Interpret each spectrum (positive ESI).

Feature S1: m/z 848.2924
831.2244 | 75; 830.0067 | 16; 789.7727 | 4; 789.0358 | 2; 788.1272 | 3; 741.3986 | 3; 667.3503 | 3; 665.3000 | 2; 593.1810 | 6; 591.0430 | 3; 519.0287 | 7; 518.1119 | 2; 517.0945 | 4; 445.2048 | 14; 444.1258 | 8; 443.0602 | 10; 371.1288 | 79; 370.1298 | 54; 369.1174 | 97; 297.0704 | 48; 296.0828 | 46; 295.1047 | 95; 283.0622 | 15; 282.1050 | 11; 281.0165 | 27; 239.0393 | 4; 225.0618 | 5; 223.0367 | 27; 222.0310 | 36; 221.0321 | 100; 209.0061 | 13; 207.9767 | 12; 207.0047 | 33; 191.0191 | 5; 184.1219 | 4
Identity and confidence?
Reads as siloxane background ion. This scan alone may not settle the call. RT 3958 s.

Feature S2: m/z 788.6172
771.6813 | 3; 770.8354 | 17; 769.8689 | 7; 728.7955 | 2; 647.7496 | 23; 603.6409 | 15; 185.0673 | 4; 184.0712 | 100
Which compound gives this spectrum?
Best ion formula, uncertain: C44H87NO8P+. This scan alone may not settle the call. RT 3927 s.

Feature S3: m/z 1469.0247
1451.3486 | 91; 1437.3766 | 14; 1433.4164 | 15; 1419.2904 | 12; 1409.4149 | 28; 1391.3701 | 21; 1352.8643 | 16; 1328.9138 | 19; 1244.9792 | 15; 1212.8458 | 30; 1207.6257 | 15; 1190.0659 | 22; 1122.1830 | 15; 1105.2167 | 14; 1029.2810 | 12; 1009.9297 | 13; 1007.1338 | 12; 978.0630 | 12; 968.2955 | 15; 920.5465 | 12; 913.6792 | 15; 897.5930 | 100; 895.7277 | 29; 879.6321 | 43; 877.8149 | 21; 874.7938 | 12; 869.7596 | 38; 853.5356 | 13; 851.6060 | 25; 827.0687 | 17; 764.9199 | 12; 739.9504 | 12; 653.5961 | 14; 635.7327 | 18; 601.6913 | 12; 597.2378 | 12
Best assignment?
Best ion formula, uncertain: C81H148NO17P2+. Much of the strong signal is not assigned to this ion. RT 3913 s.

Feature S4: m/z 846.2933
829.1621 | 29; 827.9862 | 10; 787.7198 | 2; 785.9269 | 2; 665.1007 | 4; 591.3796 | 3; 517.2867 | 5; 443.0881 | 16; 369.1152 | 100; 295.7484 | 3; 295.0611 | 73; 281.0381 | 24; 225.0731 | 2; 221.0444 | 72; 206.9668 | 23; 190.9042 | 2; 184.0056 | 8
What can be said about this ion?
Reads as siloxane background ion. This scan alone may not settle the call. RT 3957 s.

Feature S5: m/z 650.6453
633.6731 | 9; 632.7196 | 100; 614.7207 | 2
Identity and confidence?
Best ion formula, uncertain: C42H84NO3+. Much of the strong signal is not assigned to this ion. RT 3915 s.

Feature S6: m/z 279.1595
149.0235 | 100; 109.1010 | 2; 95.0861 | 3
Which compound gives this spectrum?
[M+H]+ of C16H22O4; a weak lead is Dibutyl phthalate, CCCCOC(=O)c1ccccc1C(=O)OCCCC or something close to it. Likely class: Benzene and substituted derivatives. RT 3967 s.
Chance of each structure for C16H22O4 [M+H]+: Dibutyl phthalate, CCCCOC(=O)c1ccccc1C(=O)OCCCC (52%); Diisobutyl phthalate, CC(C)COC(=O)c1ccccc1C(=O)OCC(C)C (7%); MEHP, CCCCC(CC)COC(=O)c1ccccc1C(=O)O (5%); not listed (36%)
Peak assignments: 149.0235 C8H5O3+

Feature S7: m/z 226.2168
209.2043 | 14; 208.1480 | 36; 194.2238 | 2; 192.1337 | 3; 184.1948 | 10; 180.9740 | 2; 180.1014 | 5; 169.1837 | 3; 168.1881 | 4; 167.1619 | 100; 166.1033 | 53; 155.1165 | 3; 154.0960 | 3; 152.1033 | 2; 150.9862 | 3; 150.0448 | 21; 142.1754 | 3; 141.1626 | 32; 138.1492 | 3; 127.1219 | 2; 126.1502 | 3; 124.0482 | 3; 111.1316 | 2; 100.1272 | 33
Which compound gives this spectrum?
Best ion formula, uncertain: C14H28NO+. Much of the strong signal is not assigned to this ion. RT 3906 s.

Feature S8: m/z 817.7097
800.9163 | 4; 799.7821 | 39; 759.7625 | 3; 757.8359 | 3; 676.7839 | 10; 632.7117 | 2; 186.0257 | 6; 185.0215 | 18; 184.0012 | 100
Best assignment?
Best ion formula, uncertain: C47H96N2O6P+. The selected precursor is its M+2 isotope peak. RT 3964 s.

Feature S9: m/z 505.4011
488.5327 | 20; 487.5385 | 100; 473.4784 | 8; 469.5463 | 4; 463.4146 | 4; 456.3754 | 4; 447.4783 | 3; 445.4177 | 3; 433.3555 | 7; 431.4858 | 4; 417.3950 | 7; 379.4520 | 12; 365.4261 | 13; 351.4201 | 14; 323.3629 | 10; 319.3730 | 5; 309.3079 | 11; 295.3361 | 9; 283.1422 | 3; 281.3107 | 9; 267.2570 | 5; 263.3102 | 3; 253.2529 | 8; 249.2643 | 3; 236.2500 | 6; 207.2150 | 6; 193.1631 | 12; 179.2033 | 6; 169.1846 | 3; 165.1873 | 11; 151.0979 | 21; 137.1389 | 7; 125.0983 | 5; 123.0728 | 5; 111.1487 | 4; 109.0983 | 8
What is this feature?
Best ion formula, uncertain: C30H53N2O4+. This scan alone may not settle the call. RT 3929 s.

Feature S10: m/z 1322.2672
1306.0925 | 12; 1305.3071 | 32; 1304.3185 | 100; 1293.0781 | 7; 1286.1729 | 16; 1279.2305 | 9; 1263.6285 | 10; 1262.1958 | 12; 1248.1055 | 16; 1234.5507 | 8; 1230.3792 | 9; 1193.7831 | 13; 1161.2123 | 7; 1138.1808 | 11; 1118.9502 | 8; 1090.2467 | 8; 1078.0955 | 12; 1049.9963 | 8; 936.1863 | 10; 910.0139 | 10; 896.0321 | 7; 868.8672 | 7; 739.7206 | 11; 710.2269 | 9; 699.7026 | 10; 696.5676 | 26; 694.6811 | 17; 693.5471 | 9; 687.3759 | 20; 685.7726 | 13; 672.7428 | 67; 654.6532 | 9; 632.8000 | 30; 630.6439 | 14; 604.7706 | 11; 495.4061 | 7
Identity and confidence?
Best ion formula, uncertain: C84H166N2NaO6+. This ion alone may not settle the call. Much of the strong signal is not assigned to this ion. RT 3930 s.

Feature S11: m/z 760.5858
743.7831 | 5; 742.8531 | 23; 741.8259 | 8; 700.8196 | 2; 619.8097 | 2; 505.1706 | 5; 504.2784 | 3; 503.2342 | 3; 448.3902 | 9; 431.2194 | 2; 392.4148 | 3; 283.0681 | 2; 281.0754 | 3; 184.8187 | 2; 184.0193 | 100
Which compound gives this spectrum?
Best ion formula, uncertain: C42H83NO8P+. This scan alone may not settle the call. Much of the strong signal is not assigned to this ion. RT 3923 s.

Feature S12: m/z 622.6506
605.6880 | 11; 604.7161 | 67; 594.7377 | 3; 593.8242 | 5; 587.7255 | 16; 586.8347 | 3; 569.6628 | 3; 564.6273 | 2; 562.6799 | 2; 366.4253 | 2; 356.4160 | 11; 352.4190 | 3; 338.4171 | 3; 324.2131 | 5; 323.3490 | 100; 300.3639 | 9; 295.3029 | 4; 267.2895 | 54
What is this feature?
Best ion formula, uncertain: C41H84NO2+. This scan alone may not settle the call. RT 3942 s.

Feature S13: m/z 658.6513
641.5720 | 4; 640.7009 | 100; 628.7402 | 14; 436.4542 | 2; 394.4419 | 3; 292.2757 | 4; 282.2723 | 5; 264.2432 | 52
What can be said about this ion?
Ion formula C44H84NO2+; adduct and structure open. This scan alone may not settle the call. Much of the strong signal is not assigned to this ion. RT 3924 s.

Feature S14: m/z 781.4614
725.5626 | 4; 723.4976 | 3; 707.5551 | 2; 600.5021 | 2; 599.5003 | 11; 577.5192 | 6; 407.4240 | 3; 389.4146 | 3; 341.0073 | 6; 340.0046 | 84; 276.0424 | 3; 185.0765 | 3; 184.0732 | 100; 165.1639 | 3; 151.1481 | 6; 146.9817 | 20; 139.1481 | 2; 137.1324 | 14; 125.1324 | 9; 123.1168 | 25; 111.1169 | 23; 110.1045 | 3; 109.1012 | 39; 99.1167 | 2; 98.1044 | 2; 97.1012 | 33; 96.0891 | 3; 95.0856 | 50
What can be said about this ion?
Low-mass fragments fit 151.1481 C11H19+, 137.1324 C10H17+, 125.1324 C9H17+, 123.1168 C9H15+, 111.1169 C8H15+, 109.1012 C8H13+, 97.1012 C7H13+, 95.0856 C7H11+. RT 3928 s.

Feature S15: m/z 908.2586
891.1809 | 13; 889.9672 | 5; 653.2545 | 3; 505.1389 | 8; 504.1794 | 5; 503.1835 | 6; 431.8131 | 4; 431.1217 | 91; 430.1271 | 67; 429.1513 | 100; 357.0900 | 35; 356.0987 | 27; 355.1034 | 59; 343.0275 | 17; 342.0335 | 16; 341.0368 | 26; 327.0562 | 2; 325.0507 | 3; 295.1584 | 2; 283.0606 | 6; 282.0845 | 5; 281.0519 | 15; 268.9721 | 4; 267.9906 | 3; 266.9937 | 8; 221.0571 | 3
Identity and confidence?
Reads as siloxane background ion. This scan alone may not settle the call. RT 3954 s.

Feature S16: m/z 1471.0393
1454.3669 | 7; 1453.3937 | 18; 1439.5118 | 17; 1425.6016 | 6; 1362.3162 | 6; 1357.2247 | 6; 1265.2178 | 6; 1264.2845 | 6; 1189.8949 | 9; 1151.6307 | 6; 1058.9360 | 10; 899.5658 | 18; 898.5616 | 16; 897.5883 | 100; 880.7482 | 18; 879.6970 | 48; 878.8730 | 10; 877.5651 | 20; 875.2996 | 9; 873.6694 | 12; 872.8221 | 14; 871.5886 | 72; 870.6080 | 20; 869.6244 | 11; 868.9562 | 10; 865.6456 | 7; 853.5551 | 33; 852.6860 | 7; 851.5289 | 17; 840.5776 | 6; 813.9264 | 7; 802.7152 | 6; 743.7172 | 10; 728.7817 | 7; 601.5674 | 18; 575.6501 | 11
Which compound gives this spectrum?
Best ion formula, uncertain: C81H150NO17P2+. This scan alone may not settle the call. Much of the strong signal is not assigned to this ion. RT 3952 s.

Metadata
Organism or sample type: Homo sapiens
Acquired on: LTQ Orbitrap Velos
Run details: time: 12 h; method: lipidomics LC-MS/MS, HSST3 column, positive mode; material: primary lung fibroblasts; treatment: mock infection (control)
Title: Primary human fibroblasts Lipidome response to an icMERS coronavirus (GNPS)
